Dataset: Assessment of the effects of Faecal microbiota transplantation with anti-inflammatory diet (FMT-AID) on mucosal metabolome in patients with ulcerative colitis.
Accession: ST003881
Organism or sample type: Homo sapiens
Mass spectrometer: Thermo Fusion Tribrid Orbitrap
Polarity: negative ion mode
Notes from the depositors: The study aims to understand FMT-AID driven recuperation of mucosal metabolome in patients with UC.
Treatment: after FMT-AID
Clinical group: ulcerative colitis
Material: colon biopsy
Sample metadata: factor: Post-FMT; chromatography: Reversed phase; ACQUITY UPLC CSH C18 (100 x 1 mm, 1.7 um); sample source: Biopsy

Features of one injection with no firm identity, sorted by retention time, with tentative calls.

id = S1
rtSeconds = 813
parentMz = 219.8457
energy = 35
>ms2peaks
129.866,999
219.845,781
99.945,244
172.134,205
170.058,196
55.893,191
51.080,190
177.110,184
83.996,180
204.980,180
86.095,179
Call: Likely inorganic or metal-containing ion. A better scan would help confirm this.

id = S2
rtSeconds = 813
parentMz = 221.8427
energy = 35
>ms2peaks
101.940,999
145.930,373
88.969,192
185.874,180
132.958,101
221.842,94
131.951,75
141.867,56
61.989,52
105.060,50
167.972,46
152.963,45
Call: Likely inorganic or metal-containing ion. The spectrum may be mixed.

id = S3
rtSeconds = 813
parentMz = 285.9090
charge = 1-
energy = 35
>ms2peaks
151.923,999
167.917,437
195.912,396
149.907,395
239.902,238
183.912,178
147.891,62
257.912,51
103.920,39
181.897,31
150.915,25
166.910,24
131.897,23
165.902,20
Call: Likely inorganic or metal-containing ion.

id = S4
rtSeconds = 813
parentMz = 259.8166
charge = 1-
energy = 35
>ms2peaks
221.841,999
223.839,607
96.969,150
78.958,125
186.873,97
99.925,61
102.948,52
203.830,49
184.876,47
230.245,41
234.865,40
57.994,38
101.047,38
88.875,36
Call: Likely inorganic or metal-containing ion.

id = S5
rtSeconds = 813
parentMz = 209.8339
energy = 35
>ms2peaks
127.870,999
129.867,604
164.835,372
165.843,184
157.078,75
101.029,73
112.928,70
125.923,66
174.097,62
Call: Likely inorganic or metal-containing ion.

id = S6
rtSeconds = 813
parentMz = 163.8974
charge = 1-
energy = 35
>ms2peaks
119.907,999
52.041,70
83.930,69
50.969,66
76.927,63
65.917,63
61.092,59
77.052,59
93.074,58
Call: Likely inorganic or metal-containing ion. A better scan would help confirm this.

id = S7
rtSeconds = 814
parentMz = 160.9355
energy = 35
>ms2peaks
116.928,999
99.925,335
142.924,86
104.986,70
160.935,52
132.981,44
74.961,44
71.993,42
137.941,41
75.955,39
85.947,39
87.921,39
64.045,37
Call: Likely inorganic or metal-containing ion. The spectrum may be mixed.

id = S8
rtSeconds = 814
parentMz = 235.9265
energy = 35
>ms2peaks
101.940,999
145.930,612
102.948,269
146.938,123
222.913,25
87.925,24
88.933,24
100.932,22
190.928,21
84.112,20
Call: Likely inorganic or metal-containing ion.

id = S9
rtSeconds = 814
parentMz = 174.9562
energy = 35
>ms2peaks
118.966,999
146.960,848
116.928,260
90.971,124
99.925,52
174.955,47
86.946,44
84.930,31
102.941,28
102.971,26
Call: Probably not a sample metabolite as such: calcium adduct ion, CaC3H3O6-.

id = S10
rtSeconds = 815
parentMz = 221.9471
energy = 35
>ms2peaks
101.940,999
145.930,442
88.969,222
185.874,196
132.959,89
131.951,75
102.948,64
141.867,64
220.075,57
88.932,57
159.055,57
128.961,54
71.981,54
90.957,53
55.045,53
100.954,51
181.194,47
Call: Likely inorganic or metal-containing ion.

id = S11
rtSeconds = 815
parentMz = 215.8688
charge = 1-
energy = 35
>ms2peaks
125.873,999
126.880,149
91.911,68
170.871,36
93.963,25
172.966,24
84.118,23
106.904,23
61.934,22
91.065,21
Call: Likely inorganic or metal-containing ion.

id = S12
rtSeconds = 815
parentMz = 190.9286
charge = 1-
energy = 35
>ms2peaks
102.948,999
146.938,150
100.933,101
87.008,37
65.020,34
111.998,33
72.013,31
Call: Likely inorganic or metal-containing ion.

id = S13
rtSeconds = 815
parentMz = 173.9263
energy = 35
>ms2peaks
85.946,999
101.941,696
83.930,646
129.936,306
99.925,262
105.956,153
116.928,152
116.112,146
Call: Likely inorganic or metal-containing ion.

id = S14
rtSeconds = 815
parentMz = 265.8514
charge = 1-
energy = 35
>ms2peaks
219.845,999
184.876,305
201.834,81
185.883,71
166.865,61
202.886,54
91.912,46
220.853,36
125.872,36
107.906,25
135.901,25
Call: Likely inorganic or metal-containing ion.

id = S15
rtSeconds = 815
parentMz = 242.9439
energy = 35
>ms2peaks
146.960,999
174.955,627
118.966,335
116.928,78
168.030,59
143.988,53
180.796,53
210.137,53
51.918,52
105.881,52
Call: Likely inorganic or metal-containing ion. A better scan would help confirm this.
